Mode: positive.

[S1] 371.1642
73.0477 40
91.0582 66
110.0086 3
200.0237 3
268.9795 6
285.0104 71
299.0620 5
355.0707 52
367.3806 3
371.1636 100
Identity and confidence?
Likely siloxane background ion. RT = 14.2 min

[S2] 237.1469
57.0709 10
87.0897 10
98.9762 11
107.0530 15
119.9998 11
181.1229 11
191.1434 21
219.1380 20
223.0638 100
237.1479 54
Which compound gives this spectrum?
Likely siloxane background ion. This scan alone may not settle the call. RT = 14.3 min

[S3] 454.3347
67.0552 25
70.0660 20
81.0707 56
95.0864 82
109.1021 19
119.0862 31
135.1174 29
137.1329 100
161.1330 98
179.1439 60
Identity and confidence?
By mass alone: 161.1330 C12H17+, 137.1329 C10H17+, 135.1174 C10H15+, 119.0862 C9H11+, 95.0864 C7H11+. No formula scored well. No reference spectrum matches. RT = 14.0 min

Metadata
Sample origin: Pseudomonas frederiksbergensis
Acquired on: Q Exactive
Study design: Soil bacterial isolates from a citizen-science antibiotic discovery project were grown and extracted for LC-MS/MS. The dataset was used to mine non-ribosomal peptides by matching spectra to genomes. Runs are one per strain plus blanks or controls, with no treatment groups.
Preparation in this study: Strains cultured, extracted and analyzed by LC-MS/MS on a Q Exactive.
Strain: OS210
Dataset: Tiny Earth JGI strains Batch 1
Tags: Tiny Earth, JGI, Antibiotic Discovery
